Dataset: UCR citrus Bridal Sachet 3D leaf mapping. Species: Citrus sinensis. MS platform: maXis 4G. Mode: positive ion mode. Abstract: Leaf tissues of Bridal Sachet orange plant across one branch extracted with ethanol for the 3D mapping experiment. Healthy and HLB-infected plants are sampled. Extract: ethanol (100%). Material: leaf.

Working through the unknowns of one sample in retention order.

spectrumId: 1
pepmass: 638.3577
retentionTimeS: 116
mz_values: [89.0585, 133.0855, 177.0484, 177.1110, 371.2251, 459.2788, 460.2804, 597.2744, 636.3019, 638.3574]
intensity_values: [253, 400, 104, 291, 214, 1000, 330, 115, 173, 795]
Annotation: Best ion formula, uncertain: C26H56NO16+. Estimated probability 0.68.
Ranked candidates for C26H52O16 [M+NH4]+: OCCOCCOCCOCCOCCOCCOCCOCCOCCOCCOC1OC(CO)C(O)C(O)C1O (in silico) 13%; not listed 87%

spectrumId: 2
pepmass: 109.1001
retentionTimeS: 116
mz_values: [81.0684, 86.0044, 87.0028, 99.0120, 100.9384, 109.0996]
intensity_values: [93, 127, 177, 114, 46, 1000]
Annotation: Precursor loses C2H4 to 81.0684. The ion is C8H13+. A better scan would help confirm this.

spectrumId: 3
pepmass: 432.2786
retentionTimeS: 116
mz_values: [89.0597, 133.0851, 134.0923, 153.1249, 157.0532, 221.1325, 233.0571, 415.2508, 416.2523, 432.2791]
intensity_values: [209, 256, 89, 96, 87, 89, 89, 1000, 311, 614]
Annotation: Precursor loses NH3 to 415.2508. [M+NH4]+ of C18H38O10, probably Nonaethylene glycol, OCCOCCOCCOCCOCCOCCOCCOCCOCCO. A better scan would help confirm this. Estimated probability 0.81.
Ranked candidates for C18H38O10 [M+NH4]+: Nonaethylene glycol, OCCOCCOCCOCCOCCOCCOCCOCCOCCO 81%; not listed 19%

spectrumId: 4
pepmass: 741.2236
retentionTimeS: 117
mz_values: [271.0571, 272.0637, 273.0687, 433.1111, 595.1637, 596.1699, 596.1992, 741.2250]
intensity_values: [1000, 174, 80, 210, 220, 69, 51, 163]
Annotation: Precursor loses C6H10O4 to 595.1637. Likely formula C33H40O19 ([M+H]+, ion C33H41O19+). Estimated probability 0.83.

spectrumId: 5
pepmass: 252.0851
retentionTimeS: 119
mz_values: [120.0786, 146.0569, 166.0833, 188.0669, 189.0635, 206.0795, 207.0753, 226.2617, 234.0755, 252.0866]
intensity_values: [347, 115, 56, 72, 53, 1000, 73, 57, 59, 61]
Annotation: Precursor loses CH2O2 to 206.0795. Tentatively n-carboxyacetyl-d-phenylalanine, O=C(O)CC(=O)NC(Cc1ccccc1)C(=O)O (C12H13NO5, [M+H]+). A better scan would help confirm this. Estimated probability 0.58.
Ranked candidates for C12H13NO5 [M+H]+: n-carboxyacetyl-d-phenylalanine, O=C(O)CC(=O)NC(Cc1ccccc1)C(=O)O 58%; not listed 42%

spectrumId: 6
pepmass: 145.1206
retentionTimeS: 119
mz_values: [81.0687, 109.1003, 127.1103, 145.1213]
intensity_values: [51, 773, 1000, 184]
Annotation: Precursor loses H2O to 127.1103, 2 H2O to 109.1003. Formula: undetermined. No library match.

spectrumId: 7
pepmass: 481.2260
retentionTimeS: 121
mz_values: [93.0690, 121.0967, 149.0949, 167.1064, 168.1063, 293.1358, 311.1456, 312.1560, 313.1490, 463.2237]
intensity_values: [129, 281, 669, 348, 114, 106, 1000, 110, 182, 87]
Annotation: The ion is C21H37O12+. A better scan would help confirm this.

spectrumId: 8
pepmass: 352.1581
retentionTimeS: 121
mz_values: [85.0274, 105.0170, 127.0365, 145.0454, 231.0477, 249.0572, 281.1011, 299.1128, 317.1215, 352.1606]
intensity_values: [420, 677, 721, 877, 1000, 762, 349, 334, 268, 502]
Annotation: Precursor loses H2O + NH3 to 317.1215. Best ion formula, uncertain: C14H26NO9+. A better scan would help confirm this. Some main peaks are unassigned, so the spectrum may be mixed.

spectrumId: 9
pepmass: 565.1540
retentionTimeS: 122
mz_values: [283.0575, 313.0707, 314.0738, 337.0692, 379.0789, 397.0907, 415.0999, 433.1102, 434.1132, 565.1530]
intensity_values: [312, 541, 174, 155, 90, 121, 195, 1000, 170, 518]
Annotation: Precursor loses C5H8O4 to 433.1102. Tentatively O=c1cc(-c2ccc(O)cc2)oc2c(C3OC(CO)C(O)C(O)C3OC3OC(CO)C(O)C3O)c(O)cc(O)c12 or a related isomer (C26H28O14, [M+H]+). Estimated probability 0.52.
Ranked candidates for C26H28O14 [M+H]+: Isovitexin 2''-O-arabinoside, O=c1cc(-c2ccc(O)cc2)oc2cc(O)c(C3OC(CO)C(O)C(O)C3OC3OCC(O)C(O)C3O)c(O)c12 10%; O=c1cc(-c2ccc(O)cc2)oc2c(C3OC(CO)C(O)C(O)C3OC3OCC(O)C(O)C3O)c(O)cc(O)c12 6%; O=c1cc(-c2ccc(O)cc2)oc2c(C3OC(CO)C(O)C(O)C3OC3OC(CO)C(O)C3O)c(O)cc(O)c12 4%; not listed 80%

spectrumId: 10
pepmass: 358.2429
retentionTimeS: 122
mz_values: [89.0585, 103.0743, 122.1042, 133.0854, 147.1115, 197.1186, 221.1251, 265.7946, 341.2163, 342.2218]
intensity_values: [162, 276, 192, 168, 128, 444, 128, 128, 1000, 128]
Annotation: Precursor loses NH3 to 341.2163. The ion is C15H36NO8+. A better scan would help confirm this.

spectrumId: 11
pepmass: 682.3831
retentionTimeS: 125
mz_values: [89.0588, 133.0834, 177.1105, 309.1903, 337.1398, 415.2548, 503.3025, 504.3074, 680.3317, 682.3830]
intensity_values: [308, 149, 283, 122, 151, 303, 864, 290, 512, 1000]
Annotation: Likely formula C28H56O17 ([M+NH4]+, ion C28H60NO17+). A better scan would help confirm this. Estimated probability 0.88.
Ranked candidates for C28H56O17 [M+NH4]+: OCCOCCOCCOCCOCCOCCOCCOCCOCCOCCOCCOC1OC(CO)C(O)C(O)C1O (in silico) 18%; not listed 82%

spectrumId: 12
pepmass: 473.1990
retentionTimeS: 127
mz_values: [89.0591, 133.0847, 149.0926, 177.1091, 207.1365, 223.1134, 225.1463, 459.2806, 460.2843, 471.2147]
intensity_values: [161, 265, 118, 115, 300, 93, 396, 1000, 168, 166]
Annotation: Precursor loses C12H20O10 to 149.0926. Best ion formula, uncertain: C22H33O11+. A better scan would help confirm this. Some main peaks are unassigned, so the spectrum may be mixed.

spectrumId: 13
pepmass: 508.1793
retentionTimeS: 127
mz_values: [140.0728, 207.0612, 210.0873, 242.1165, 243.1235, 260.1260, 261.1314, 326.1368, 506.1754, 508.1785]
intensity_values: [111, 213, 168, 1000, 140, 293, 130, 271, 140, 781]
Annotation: Likely formula C24H29NO11 ([M+H]+, ion C24H30NO11+). A better scan would help confirm this. Estimated probability 0.86.

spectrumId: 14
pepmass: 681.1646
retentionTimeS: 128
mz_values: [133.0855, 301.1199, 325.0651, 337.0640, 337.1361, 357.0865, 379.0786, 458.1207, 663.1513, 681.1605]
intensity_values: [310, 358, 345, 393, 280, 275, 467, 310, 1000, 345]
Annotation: Precursor loses H2O to 663.1513. Best ion formula, uncertain: C30H33O18+. Estimated probability 0.83.
Ranked candidates for C30H32O18 [M+H]+: O=C(O)CC(=O)OC1C(CO)OC(c2c(O)c(C3OC(CO)C(O)C(O)C3O)c3oc(-c4ccc(O)cc4)cc(=O)c3c2O)C(O)C1O 14%; O=C(O)CC(=O)OCC1OC(c2c(O)cc(O)c3c(=O)cc(-c4ccc(O)cc4)oc23)C(OC2OC(CO)C(O)C(O)C2O)C(O)C1O 3%; not listed 83%

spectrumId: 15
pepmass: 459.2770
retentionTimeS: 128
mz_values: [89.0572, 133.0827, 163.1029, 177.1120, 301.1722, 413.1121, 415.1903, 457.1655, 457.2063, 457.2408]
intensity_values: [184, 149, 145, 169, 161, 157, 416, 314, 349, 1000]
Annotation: The ion is C20H43O11+. A better scan would help confirm this. Some main peaks are unassigned, so the spectrum may be mixed.

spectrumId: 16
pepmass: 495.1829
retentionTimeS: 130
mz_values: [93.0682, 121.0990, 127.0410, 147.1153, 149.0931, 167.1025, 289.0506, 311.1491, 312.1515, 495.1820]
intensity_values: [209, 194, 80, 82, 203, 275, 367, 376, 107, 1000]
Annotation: Best ion formula, uncertain: C24H31O11+. A better scan would help confirm this.

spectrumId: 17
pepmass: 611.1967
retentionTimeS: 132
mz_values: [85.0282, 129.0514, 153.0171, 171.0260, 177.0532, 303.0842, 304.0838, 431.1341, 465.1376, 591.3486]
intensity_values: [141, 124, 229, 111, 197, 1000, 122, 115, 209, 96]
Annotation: Precursor loses C6H10O4 to 465.1376, C6H12O6 to 431.1341. Likely Hesperidin, COc1ccc(C2CC(=O)c3c(O)cc(OC4OC(COC5OC(C)C(O)C(O)C5O)C(O)C(O)C4O)cc3O2)cc1O or a close isomer (C28H34O15, [M+H]+). Estimated probability 0.89.
Ranked candidates for C28H34O15 [M+H]+: Hesperidin, COc1ccc(C2CC(=O)c3c(O)cc(OC4OC(COC5OC(C)C(O)C(O)C5O)C(O)C(O)C4O)cc3O2)cc1O 26%; Neohesperidin, COc1ccc(C2CC(=O)c3c(O)cc(OC4OC(CO)C(O)C(O)C4OC4OC(C)C(O)C(O)C4O)cc3O2)cc1O 7%; COc1ccc(C2CC(=O)c3c(O)cc(OC4OC(C)C(O)C(O)C4OC4OC(CO)C(O)C(O)C4O)cc3O2)cc1O 5%; COc1cc(O)cc(C2CC(=O)c3c(O)cc(OC4OC(CO)C(O)C(O)C4OC4OC(C)C(O)C(O)C4O)cc3O2)c1 4%; COc1ccc(C2CC(=O)c3c(O)cc(O)cc3O2)cc1OC1OC(COC2OC(C)C(O)C(O)C2O)C(O)C(O)C1O 3%; not listed 55%

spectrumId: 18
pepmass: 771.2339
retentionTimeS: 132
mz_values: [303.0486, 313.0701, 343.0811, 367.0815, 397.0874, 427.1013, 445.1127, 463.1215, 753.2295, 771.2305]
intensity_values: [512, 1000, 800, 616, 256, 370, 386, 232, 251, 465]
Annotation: Likely formula C34H42O20 ([M+H]+, ion C34H43O20+). Class: Flavonoids. Estimated probability 0.89.

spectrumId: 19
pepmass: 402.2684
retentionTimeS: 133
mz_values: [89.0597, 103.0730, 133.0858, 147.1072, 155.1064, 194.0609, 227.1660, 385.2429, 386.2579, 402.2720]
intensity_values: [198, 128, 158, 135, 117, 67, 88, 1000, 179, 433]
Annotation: Precursor loses NH3 to 385.2429. Likely formula C17H36O9 ([M+NH4]+, ion C17H40NO9+). A better scan would help confirm this. Estimated probability 0.92.
Ranked candidates for C17H36O9 [M+NH4]+: COCCOCCOCCOCCOCCOCCOCCOCCO 47%; not listed 53%

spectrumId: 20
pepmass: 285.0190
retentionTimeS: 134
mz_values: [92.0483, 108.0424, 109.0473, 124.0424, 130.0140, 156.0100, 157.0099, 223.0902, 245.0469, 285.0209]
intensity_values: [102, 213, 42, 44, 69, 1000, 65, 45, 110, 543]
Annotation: Tentatively Sulfachloropyridazine, Nc1ccc(S(=O)(=O)Nc2ccc(Cl)nn2)cc1 (C10H9ClN4O2S, [M+H]+). A better scan would help confirm this. Estimated probability 0.54.
Ranked candidates for C10H9ClN4O2S [M+H]+: Sulfachloropyridazine, Nc1ccc(S(=O)(=O)Nc2ccc(Cl)nn2)cc1 54%; Sulfaclozine, Nc1ccc(S(=O)(=O)Nc2cncc(Cl)n2)cc1 31%; sulfachlorpyrazine, Nc1ccc(S(=O)(=O)Nc2cnc(Cl)cn2)cc1 3%; not listed 12%

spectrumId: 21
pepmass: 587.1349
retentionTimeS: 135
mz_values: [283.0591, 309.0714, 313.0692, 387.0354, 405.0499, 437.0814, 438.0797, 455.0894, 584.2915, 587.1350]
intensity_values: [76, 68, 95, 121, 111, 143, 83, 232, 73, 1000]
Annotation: Precursor loses C5H8O4 to 455.0894. Best ion formula, uncertain: C26H28NaO14+. Estimated probability 0.57.

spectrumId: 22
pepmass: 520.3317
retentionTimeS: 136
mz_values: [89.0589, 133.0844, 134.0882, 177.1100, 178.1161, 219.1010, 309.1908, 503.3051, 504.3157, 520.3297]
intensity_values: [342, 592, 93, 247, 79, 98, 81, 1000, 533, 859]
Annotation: Precursor loses NH3 to 503.3051. Likely undecaethylene glycol, OCCOCCOCCOCCOCCOCCOCCOCCOCCOCCOCCO or a close isomer (C22H46O12, [M+NH4]+). A better scan would help confirm this. Estimated probability 0.70.
Ranked candidates for C22H46O12 [M+NH4]+: undecaethylene glycol, OCCOCCOCCOCCOCCOCCOCCOCCOCCOCCOCCO 33%; not listed 67%

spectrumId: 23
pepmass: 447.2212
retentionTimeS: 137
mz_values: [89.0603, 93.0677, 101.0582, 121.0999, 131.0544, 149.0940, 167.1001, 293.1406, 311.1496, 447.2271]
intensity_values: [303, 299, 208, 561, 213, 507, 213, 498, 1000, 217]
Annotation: By mass alone: 89.0603 C4H9O2+. Formula: undetermined. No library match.

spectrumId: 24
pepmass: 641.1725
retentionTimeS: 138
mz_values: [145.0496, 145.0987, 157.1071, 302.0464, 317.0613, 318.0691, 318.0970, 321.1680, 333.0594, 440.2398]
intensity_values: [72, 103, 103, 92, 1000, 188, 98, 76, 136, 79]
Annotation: Likely Isorhamnetin-3,7-di-O-glucoside, COc1cc(-c2oc3cc(OC4OC(CO)C(O)C(O)C4O)cc(O)c3c(=O)c2OC2OC(CO)C(O)C(O)C2O)ccc1O or a close isomer (C28H32O17, [M+H]+). Class: Flavonoids. Estimated probability 0.75.

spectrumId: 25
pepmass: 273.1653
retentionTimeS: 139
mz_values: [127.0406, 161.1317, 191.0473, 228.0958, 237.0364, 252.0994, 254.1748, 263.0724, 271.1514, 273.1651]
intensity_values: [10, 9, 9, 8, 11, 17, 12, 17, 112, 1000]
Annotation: Best ion formula, uncertain: C12H26NaO5+. Another ion of the same compound would help confirm this.

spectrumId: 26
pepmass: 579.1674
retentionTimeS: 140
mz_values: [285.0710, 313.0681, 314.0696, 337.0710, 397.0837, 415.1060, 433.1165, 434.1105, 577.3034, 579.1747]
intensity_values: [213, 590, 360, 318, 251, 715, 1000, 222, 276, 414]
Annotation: The ion is C27H31O14+. Estimated probability 0.98.

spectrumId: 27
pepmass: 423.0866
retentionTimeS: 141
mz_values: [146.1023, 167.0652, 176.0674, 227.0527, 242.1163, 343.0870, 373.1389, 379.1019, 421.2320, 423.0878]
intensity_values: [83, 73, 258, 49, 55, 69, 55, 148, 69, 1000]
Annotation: Best ion formula, uncertain: C17H20NaO11+. A better scan would help confirm this.

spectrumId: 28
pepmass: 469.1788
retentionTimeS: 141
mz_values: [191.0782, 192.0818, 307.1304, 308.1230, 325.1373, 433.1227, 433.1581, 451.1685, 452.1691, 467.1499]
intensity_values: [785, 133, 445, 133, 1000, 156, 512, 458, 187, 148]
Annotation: Precursor loses H2O to 451.1685, 2 H2O to 433.1581. Formula: undetermined. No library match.

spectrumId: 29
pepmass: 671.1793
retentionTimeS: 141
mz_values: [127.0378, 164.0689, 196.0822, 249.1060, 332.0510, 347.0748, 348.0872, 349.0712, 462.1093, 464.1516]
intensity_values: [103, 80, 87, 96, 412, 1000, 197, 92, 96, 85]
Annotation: Precursor loses C12H20O10 to 347.0748. Likely formula C29H34O18 ([M+H]+, ion C29H35O18+). Estimated probability 0.71.

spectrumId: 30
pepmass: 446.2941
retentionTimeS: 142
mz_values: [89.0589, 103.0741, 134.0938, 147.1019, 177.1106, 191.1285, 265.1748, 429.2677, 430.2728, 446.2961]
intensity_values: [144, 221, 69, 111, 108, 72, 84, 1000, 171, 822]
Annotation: Precursor loses NH3 to 429.2677. Likely formula C19H40O10 ([M+NH4]+, ion C19H44NO10+). A better scan would help confirm this. Estimated probability 0.90.
Ranked candidates for C19H40O10 [M+NH4]+: nonaethylene glycol monomethyl ether, COCCOCCOCCOCCOCCOCCOCCOCCOCCO 42%; not listed 58%
